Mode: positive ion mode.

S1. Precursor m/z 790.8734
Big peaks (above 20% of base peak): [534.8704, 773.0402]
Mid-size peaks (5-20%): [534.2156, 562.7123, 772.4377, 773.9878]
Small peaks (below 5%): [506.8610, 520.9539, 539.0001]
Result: Tentative composition C54H112NO+. This scan alone may not settle the call. tR 73.5 min.

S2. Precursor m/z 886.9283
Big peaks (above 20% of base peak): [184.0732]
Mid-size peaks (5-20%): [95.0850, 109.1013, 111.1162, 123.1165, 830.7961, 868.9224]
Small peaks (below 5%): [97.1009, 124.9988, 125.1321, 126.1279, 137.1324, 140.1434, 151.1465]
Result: Precursor loses H2O to 868.9224. Fragments with one fitting formula: 123.1165 C9H15+, 111.1162 C8H15+, 109.1013 C8H13+, 95.0850 C7H11+. tR 73.6 min.

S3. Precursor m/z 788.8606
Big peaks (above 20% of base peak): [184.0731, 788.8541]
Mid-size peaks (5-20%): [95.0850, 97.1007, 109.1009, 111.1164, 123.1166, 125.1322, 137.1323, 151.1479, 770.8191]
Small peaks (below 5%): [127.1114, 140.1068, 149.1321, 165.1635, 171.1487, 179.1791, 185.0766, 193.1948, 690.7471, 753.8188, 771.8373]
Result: Fragments with one fitting formula: 165.1635 C12H21+, 151.1479 C11H19+, 137.1323 C10H17+, 125.1322 C9H17+, 123.1166 C9H15+, 111.1164 C8H15+, 109.1009 C8H13+, 97.1007 C7H13+, 95.0850 C7H11+. tR 73.6 min.

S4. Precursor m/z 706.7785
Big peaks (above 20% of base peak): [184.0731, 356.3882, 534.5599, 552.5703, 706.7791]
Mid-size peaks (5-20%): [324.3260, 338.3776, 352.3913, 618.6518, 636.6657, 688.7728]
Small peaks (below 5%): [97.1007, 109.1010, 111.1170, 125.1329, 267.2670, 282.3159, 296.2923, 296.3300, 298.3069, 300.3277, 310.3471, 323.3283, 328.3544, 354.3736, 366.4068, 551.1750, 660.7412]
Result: Fragments with one fitting formula: 111.1170 C8H15+, 97.1007 C7H13+. tR 73.6 min.

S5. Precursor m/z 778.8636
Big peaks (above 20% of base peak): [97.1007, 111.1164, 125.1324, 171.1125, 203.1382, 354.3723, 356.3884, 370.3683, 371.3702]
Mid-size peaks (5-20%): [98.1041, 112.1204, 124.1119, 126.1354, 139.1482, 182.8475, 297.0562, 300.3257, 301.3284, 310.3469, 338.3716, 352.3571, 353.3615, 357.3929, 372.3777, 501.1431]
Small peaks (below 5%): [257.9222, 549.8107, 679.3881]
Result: Fragments with one fitting formula: 139.1482 C10H19+, 125.1324 C9H17+, 124.1119 C8H14N+, 111.1164 C8H15+, 97.1007 C7H13+. tR 73.7 min.

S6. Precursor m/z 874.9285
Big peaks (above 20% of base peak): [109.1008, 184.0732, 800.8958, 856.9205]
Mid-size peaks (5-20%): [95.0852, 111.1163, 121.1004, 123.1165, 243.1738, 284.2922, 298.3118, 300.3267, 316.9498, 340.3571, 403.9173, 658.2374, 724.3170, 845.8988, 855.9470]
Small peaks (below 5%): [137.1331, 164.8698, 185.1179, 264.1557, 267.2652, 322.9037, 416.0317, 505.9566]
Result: Precursor loses H2O to 856.9205. Fragments with one fitting formula: 123.1165 C9H15+, 121.1004 C9H13+, 111.1163 C8H15+, 109.1008 C8H13+, 95.0852 C7H11+. tR 73.7 min.

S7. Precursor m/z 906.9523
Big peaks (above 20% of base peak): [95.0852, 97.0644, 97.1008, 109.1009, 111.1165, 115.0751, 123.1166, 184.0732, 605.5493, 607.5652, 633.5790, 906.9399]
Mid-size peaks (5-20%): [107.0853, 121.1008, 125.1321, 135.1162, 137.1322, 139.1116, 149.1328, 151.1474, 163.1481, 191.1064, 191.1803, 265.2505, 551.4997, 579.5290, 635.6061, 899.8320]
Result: Fragments with one fitting formula: 163.1481 C12H19+, 151.1474 C11H19+, 149.1328 C11H17+, 139.1116 C9H15O+, 137.1322 C10H17+, 135.1162 C10H15+, 125.1321 C9H17+, 123.1166 C9H15+, 121.1008 C9H13+, 111.1165 C8H15+, 109.1009 C8H13+, 107.0853 C8H11+, 97.1008 C7H13+, 95.0852 C7H11+. tR 73.7 min.

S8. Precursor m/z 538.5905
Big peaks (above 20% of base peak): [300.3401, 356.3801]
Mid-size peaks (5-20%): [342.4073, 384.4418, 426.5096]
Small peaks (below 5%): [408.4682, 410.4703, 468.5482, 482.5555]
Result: Composition C36H76NO+; not identified further. This scan alone may not settle the call. Much of the strong signal is not assigned to this ion. tR 73.8 min.

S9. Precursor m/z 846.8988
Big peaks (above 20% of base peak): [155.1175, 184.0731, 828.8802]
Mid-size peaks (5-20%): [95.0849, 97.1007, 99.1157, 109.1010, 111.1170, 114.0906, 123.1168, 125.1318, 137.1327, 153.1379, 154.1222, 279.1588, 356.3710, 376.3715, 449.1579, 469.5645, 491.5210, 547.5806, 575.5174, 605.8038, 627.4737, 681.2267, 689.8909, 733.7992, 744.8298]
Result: Fragments with one fitting formula: 153.1379 C9H17N2+, 137.1327 C10H17+, 125.1318 C9H17+, 123.1168 C9H15+, 111.1170 C8H15+, 109.1010 C8H13+, 99.1157 C7H15+, 97.1007 C7H13+, 95.0849 C7H11+. tR 73.8 min.

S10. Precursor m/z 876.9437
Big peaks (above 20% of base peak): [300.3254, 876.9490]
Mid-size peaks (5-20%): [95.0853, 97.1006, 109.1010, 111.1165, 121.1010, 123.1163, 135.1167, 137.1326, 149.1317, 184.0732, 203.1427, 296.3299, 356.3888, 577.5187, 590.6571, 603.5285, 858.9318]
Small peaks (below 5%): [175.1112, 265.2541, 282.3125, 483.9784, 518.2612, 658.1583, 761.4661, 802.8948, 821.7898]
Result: Precursor loses H2O to 858.9318. Fragments with one fitting formula: 149.1317 C11H17+, 137.1326 C10H17+, 135.1167 C10H15+, 123.1163 C9H15+, 121.1010 C9H13+, 111.1165 C8H15+, 109.1010 C8H13+, 97.1006 C7H13+, 95.0853 C7H11+. tR 73.8 min.

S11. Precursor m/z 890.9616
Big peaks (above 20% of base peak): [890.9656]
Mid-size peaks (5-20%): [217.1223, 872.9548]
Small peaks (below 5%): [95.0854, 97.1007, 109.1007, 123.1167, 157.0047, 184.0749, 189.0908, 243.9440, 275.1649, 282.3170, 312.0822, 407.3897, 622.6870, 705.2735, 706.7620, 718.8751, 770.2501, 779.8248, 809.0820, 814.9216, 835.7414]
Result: Tentative composition C60H124NO2+. This scan alone may not settle the call. tR 73.8 min.

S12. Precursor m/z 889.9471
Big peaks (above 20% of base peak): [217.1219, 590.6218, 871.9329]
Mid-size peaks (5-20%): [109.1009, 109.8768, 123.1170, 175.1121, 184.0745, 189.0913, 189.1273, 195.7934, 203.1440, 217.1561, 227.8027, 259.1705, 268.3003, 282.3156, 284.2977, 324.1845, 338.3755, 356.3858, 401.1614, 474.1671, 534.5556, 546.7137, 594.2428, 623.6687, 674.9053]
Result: Fragments with one fitting formula: 123.1170 C9H15+, 109.1009 C8H13+. tR 73.8 min.

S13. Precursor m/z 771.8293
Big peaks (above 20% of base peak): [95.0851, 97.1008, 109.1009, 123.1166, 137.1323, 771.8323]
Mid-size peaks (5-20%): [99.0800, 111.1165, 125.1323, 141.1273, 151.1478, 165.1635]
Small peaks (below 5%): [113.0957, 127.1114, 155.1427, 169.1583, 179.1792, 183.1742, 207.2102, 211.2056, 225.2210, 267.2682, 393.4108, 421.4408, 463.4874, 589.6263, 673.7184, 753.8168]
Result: Fragments with one fitting formula: 165.1635 C12H21+, 151.1478 C11H19+, 141.1273 C9H17O+, 137.1323 C10H17+, 125.1323 C9H17+, 123.1166 C9H15+, 111.1165 C8H15+, 109.1009 C8H13+, 97.1008 C7H13+, 95.0851 C7H11+. tR 73.9 min.

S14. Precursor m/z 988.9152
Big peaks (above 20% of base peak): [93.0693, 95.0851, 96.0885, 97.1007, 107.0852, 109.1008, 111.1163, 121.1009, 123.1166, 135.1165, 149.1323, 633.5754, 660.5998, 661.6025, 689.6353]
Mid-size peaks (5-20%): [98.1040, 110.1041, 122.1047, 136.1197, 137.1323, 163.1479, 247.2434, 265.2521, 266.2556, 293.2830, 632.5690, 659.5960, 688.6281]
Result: Tentative composition C63H120NO6+. What was isolated is the M+2 isotope of that ion. Estimated probability 0.76. tR 73.9 min.

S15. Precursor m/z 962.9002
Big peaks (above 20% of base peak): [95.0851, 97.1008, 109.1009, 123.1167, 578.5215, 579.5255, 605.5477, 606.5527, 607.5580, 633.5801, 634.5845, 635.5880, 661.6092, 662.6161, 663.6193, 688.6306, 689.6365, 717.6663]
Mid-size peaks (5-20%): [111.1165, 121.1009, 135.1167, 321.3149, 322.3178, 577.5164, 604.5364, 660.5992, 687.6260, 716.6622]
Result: Composition C61H118NO6+; not identified further. What was isolated is the M+2 isotope of that ion. tR 74.0 min.

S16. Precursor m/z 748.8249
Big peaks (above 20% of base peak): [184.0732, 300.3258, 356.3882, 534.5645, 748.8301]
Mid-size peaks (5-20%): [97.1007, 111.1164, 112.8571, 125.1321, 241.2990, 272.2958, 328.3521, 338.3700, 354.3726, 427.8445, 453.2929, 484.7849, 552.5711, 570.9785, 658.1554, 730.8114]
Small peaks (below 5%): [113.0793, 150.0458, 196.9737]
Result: Fragments with one fitting formula: 125.1321 C9H17+, 111.1164 C8H15+, 97.1007 C7H13+. tR 74.1 min.

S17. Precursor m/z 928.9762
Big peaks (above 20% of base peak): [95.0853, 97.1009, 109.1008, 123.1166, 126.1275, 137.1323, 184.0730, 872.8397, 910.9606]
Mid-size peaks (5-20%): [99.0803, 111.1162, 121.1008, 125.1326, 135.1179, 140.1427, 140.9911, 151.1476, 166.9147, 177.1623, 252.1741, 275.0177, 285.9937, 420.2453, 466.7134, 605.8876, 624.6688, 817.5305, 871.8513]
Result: Fragments with one fitting formula: 151.1476 C11H19+, 140.1427 C9H18N+, 137.1323 C10H17+, 126.1275 C8H16N+, 125.1326 C9H17+, 123.1166 C9H15+, 121.1008 C9H13+, 111.1162 C8H15+, 109.1008 C8H13+, 97.1009 C7H13+, 95.0853 C7H11+. tR 74.2 min.

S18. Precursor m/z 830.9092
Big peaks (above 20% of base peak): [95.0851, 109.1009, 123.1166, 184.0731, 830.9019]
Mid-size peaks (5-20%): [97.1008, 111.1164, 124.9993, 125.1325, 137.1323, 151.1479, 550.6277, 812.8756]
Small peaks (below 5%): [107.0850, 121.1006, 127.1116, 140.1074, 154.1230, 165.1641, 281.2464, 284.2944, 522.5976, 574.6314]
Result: Fragments with one fitting formula: 151.1479 C11H19+, 137.1323 C10H17+, 125.1325 C9H17+, 123.1166 C9H15+, 111.1164 C8H15+, 109.1009 C8H13+, 97.1008 C7H13+, 95.0851 C7H11+. tR 74.2 min.

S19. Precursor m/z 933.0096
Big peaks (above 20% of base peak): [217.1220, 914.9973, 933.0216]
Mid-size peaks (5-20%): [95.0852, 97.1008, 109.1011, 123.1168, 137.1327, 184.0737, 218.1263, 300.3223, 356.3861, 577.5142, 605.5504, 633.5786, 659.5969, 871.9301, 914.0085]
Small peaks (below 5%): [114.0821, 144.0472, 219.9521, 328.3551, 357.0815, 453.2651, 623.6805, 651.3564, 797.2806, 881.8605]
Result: Precursor loses H2O to 914.9973. Fragments with one fitting formula: 137.1327 C10H17+, 123.1168 C9H15+, 109.1011 C8H13+, 97.1008 C7H13+, 95.0852 C7H11+. tR 74.3 min.

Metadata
Organism or sample type: Homo sapiens
MS platform: LTQ Orbitrap Velos
Preparation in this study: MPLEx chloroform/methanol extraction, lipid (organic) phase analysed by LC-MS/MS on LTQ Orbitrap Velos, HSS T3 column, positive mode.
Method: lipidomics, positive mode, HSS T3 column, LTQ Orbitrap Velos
Extract: MPLEx chloroform phase (lipids)
Time: 0 h
Treatment: mock infection
Material: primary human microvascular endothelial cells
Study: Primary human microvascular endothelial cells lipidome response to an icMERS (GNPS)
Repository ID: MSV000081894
